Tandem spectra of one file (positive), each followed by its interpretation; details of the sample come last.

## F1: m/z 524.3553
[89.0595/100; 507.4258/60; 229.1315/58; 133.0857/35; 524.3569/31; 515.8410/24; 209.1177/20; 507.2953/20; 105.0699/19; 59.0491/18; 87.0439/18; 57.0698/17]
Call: Small ions: 133.0857 C6H13O3+, 105.0699 C8H9+, 89.0595 C4H9O2+. Collision energy 30.

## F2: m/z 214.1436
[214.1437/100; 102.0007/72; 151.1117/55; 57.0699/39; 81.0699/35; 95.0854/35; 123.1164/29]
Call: Composition C11H20NO3+; not identified further. Collision energy 30.

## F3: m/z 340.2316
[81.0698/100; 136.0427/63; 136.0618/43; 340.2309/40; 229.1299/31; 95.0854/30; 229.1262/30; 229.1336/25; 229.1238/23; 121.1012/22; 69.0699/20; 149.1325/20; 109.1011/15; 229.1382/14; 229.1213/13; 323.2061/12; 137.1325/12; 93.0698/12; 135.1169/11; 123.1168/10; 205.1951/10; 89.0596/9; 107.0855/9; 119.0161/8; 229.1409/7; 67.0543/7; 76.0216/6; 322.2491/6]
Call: Mass differences fit NH3 to 323.2061. [M+H]+ of C19H33NO2S, probably S-[(2E,6E)-farnesyl]-cysteine methyl ester, COC(=O)C(N)CSCC=C(C)CCC=C(C)CCC=C(C)C. Collision energy 30.
Chance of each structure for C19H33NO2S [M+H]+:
- S-[(2E,6E)-farnesyl]-cysteine methyl ester, COC(=O)C(N)CSCC=C(C)CCC=C(C)CCC=C(C)C, p=0.73
- none of these, p=0.27

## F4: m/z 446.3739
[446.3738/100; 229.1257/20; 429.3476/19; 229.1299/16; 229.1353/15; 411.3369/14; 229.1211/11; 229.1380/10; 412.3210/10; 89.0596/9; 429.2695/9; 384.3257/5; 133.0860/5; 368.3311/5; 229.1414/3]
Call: Mass differences fit NH3 to 429.3476, H2O + NH3 to 411.3369. Small ions: 133.0860 C6H13O3+, 89.0596 C4H9O2+. Collision energy 30.

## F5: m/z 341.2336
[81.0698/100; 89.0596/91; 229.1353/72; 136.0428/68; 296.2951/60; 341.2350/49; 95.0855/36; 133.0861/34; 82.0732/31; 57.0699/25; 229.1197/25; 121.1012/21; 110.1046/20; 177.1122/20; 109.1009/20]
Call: [M+H]+ of C19H33NO2S, probably S-[(2E,6E)-farnesyl]-cysteine methyl ester, COC(=O)C(N)CSCC=C(C)CCC=C(C)CCC=C(C)C. What was isolated is the M+1 isotope of that ion. Collision energy 30.

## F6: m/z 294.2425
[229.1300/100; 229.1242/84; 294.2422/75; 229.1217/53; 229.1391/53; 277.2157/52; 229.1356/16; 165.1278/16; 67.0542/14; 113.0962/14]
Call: Mass differences fit NH3 to 277.2157. Composition C18H32NO2+; not identified further. A better scan would help confirm this. Much of the strong signal is not assigned to this ion. Collision energy 30.

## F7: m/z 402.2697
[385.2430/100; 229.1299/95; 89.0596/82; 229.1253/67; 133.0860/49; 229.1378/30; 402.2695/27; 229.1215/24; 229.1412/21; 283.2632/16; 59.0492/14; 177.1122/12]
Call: Mass differences fit NH3 to 385.2430. Small ions: 133.0860 C6H13O3+, 89.0596 C4H9O2+, 59.0492 C3H7O+. Collision energy 30.

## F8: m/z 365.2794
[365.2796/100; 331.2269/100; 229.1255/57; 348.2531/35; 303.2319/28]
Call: Mass differences fit NH3 to 348.2531. Ion formula probably C21H37N2O3+. Collision energy 30.

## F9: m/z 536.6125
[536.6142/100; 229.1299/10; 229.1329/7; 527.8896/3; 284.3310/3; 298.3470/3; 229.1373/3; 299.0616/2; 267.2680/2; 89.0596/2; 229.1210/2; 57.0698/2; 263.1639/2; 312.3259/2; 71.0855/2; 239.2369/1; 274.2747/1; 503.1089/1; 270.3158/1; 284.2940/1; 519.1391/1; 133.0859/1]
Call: Small ions: 89.0596 C4H9O2+, 71.0855 C5H11+, 57.0698 C4H9+. Collision energy 30.

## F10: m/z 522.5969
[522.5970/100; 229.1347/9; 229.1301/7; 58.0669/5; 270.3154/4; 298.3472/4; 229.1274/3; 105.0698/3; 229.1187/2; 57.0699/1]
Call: Ion formula probably C36H76N+. Collision energy 30.

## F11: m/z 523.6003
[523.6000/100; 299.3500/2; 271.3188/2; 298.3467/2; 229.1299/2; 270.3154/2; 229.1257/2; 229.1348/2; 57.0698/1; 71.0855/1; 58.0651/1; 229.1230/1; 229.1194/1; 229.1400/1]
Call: Ion formula probably C36H76N+. What was isolated is the M+1 isotope of that ion. Collision energy 30.

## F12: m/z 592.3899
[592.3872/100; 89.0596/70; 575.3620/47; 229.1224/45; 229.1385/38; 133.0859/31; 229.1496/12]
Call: Small ions: 133.0859 C6H13O3+, 89.0596 C4H9O2+. Collision energy 30.

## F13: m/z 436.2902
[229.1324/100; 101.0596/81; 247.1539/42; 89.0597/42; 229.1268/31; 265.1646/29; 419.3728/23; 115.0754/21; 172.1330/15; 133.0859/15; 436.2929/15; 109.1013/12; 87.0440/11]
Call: Small ions: 115.0754 C6H11O2+, 101.0596 C5H9O2+, 89.0597 C4H9O2+. Collision energy 30.

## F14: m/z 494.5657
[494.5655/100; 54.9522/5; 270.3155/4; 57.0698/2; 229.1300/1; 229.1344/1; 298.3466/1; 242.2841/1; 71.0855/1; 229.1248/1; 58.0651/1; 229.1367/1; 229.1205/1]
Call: Ion formula probably C34H72N+. Collision energy 30.

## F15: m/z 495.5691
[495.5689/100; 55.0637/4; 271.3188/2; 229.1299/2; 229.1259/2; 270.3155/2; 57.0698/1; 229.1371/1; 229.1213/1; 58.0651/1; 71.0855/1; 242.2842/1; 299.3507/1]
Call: Ion formula probably C34H72N+. What was isolated is the M+1 isotope of that ion. Collision energy 30.

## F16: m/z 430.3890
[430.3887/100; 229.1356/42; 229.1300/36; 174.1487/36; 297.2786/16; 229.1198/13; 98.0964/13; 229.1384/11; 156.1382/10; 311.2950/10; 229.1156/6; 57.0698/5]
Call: Small ions: 174.1487 C9H20NO2+, 156.1382 C9H18NO+, 98.0964 C6H12N+. Collision energy 30.

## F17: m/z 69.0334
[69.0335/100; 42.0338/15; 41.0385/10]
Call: Mass differences fit CO to 41.0385. Composition C4H5O+; not identified further. May be an in-source fragment. Collision energy 30.

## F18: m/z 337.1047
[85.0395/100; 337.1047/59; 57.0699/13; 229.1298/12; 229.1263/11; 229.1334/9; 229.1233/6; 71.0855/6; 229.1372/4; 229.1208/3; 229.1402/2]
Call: Small ions: 85.0395 C3H5N2O+, 71.0855 C5H11+, 57.0699 C4H9+. Collision energy 30.

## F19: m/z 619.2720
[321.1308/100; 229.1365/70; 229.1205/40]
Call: Composition C30H44NaO12+; not identified further. Collision energy 30.
